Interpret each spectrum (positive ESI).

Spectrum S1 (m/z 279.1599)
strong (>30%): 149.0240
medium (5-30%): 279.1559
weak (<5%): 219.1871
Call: C16H23O4+; most likely C16H22O4 as [M+H]+. No structure assigned. RT = 1920 s.
Possible structures for C16H22O4 [M+H]+ (probability): Dibutyl phthalate, CCCCOC(=O)c1ccccc1C(=O)OCCCC, p=34%; Diisobutyl phthalate, CC(C)COC(=O)c1ccccc1C(=O)OCC(C)C, p=5%; Octyl hydrogen phthalate, CCCCCCCCOC(=O)c1ccccc1C(=O)O, p=5%; none of these, p=56%
Annotated peaks: 149.0240 C8H5O3+

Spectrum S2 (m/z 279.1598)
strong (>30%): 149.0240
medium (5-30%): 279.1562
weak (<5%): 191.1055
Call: C16H23O4+; most likely C16H22O4 as [M+H]+. No structure assigned. RT = 2037 s.
Possible structures for C16H22O4 [M+H]+ (probability): Octyl hydrogen phthalate, CCCCCCCCOC(=O)c1ccccc1C(=O)O, p=30%; Dibutyl phthalate, CCCCOC(=O)c1ccccc1C(=O)OCCCC, p=5%; Diisobutyl phthalate, CC(C)COC(=O)c1ccccc1C(=O)OCC(C)C, p=5%; none of these, p=60%
Annotated peaks: 149.0240 C8H5O3+

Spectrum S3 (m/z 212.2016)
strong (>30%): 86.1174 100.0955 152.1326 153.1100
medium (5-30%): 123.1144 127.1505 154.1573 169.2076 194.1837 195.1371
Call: Best ion formula, uncertain: C13H26NO+. A better scan would help confirm this. RT = 1963 s

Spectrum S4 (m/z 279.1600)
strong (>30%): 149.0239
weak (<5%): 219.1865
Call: C16H23O4+; most likely C16H22O4 as [M+H]+. No structure assigned. RT = 1990 s.
Possible structures for C16H22O4 [M+H]+ (probability): Diisobutyl phthalate, CC(C)COC(=O)c1ccccc1C(=O)OCC(C)C, p=30%; Dibutyl phthalate, CCCCOC(=O)c1ccccc1C(=O)OCCCC, p=5%; Octyl hydrogen phthalate, CCCCCCCCOC(=O)c1ccccc1C(=O)O, p=4%; none of these, p=61%
Annotated peaks: 149.0239 C8H5O3+

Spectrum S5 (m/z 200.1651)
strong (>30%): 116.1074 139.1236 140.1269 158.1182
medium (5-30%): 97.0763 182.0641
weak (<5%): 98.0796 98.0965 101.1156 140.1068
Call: Best ion formula, uncertain: C11H22NO2+. A better scan would help confirm this. RT = 2010 s

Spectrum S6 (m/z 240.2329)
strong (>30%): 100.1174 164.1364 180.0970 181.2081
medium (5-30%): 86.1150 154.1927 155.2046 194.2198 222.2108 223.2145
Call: Best ion formula, uncertain: C15H30NO+. A better scan would help confirm this. RT = 1940 s

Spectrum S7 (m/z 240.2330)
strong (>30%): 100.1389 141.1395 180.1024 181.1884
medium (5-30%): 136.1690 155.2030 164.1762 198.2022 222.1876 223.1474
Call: Best ion formula, uncertain: C15H30NO+. A better scan would help confirm this. RT = 1952 s

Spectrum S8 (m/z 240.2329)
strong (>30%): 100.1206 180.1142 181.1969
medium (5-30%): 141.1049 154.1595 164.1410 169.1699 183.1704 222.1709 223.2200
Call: C15H30NO+; most likely C15H29NO as [M+H]+. No structure assigned. RT = 1987 s

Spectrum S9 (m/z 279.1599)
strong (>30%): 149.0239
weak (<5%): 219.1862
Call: Tentatively Dibutyl phthalate, CCCCOC(=O)c1ccccc1C(=O)OCCCC or a related isomer (C16H22O4, [M+H]+). RT = 1932 s.
Possible structures for C16H22O4 [M+H]+ (probability): Dibutyl phthalate, CCCCOC(=O)c1ccccc1C(=O)OCCCC, p=51%; Diisobutyl phthalate, CC(C)COC(=O)c1ccccc1C(=O)OCC(C)C, p=5%; Octyl hydrogen phthalate, CCCCCCCCOC(=O)c1ccccc1C(=O)O, p=4%; none of these, p=40%
Annotated peaks: 149.0239 C8H5O3+

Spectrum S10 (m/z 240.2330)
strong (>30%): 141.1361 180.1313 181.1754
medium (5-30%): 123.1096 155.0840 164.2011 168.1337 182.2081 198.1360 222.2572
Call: Best ion formula, uncertain: C15H30NO+. A better scan would help confirm this. RT = 2010 s

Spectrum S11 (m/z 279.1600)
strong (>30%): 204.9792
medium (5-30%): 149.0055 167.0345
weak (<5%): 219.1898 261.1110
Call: The ion is C16H23O4+. A better scan would help confirm this. Some main peaks are unassigned, so the spectrum may be mixed. RT = 1991 s

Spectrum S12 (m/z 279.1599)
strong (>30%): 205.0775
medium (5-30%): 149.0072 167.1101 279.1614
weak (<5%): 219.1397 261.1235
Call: The ion is C16H23O4+. A better scan would help confirm this. Some main peaks are unassigned, so the spectrum may be mixed. RT = 1944 s

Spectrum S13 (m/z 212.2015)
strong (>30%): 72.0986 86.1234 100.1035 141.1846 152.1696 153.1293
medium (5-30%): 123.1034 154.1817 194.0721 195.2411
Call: Best ion formula, uncertain: C13H26NO+. A better scan would help confirm this. RT = 2009 s

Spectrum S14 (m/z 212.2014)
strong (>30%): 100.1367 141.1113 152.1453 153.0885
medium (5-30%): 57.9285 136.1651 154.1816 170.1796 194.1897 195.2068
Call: Best ion formula, uncertain: C13H26NO+. RT = 1928 s

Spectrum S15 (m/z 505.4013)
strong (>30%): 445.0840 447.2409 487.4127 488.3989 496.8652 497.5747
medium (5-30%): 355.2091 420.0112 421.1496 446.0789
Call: Best ion formula, uncertain: C30H53N2O4+. A better scan would help confirm this. RT = 1912 s

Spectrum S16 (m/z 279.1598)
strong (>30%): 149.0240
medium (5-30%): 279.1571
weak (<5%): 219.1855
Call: C16H23O4+; most likely C16H22O4 as [M+H]+. No structure assigned. Likely class: Benzene and substituted derivatives. RT = 2025 s.
Possible structures for C16H22O4 [M+H]+ (probability): Diisobutyl phthalate, CC(C)COC(=O)c1ccccc1C(=O)OCC(C)C, p=30%; Octyl hydrogen phthalate, CCCCCCCCOC(=O)c1ccccc1C(=O)O, p=5%; Dibutyl phthalate, CCCCOC(=O)c1ccccc1C(=O)OCCCC, p=5%; none of these, p=60%
Annotated peaks: 149.0240 C8H5O3+; 279.1571 C16H23O4+ (precursor)

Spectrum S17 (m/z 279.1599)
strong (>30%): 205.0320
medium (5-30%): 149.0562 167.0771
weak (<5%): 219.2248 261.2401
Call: The ion is C16H23O4+. A better scan would help confirm this. Some main peaks are unassigned, so the spectrum may be mixed. RT = 1932 s

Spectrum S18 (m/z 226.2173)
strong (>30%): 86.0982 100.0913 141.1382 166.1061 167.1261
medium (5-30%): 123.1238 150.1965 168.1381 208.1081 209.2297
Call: Best ion formula, uncertain: C14H28NO+. A better scan would help confirm this. RT = 1946 s

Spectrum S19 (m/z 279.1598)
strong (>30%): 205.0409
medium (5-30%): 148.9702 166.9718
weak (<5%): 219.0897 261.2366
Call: The ion is C16H23O4+. A better scan would help confirm this. Some main peaks are unassigned, so the spectrum may be mixed. RT = 2037 s

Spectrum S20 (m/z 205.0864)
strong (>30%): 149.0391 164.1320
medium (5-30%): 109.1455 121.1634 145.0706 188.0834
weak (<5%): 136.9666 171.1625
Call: Best ion formula, uncertain: C12H13O3+. RT = 1930 s

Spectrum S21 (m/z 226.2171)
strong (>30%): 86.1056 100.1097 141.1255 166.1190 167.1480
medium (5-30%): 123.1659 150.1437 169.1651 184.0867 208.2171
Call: Best ion formula, uncertain: C14H28NO+. A better scan would help confirm this. RT = 1923 s

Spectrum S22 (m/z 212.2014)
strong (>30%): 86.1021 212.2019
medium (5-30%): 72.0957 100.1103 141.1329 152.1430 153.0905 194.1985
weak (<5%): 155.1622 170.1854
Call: Best ion formula, uncertain: C13H26NO+. RT = 1986 s

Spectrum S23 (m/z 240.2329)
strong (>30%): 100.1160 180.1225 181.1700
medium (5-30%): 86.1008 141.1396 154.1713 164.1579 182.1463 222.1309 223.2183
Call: Best ion formula, uncertain: C15H30NO+. A better scan would help confirm this. RT = 1917 s

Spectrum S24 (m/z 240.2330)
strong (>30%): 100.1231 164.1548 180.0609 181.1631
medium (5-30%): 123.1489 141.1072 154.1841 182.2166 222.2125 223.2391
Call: Best ion formula, uncertain: C15H30NO+. A better scan would help confirm this. RT = 1964 s

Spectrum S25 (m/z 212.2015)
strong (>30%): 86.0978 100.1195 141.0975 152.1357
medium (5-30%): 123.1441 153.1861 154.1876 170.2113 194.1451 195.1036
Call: Best ion formula, uncertain: C13H26NO+. RT = 1939 s

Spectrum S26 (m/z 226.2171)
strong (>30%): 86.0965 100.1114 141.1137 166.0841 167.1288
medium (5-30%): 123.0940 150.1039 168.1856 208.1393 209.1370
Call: Best ion formula, uncertain: C14H28NO+. RT = 1935 s

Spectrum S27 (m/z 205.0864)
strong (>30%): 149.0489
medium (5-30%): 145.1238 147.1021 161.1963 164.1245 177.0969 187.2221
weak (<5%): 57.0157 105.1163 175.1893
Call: The ion is C12H13O3+. A better scan would help confirm this. Some main peaks are unassigned, so the spectrum may be mixed. RT = 1918 s

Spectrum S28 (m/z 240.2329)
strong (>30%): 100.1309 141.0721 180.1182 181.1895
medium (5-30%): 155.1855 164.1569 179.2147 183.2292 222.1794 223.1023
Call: Best ion formula, uncertain: C15H30NO+. A better scan would help confirm this. RT = 2022 s

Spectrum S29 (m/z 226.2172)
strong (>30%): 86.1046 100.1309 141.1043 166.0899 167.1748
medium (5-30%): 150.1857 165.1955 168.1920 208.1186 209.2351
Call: Best ion formula, uncertain: C14H28NO+. A better scan would help confirm this. RT = 2005 s

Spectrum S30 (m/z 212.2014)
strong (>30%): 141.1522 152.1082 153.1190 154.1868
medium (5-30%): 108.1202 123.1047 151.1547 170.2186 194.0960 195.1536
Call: Best ion formula, uncertain: C13H26NO+. RT = 1916 s

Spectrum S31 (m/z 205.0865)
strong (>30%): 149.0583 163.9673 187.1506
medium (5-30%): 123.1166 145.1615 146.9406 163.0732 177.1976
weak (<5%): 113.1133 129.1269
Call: Best ion formula, uncertain: C12H13O3+. A better scan would help confirm this. RT = 1953 s

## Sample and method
Acquired on: LTQ Velos ETD
Study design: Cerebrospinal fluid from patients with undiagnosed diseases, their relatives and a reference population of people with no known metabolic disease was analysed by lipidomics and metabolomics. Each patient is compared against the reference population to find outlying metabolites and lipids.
Run type: pooled QC
Method: LC-MS/MS lipidomics, positive mode
Data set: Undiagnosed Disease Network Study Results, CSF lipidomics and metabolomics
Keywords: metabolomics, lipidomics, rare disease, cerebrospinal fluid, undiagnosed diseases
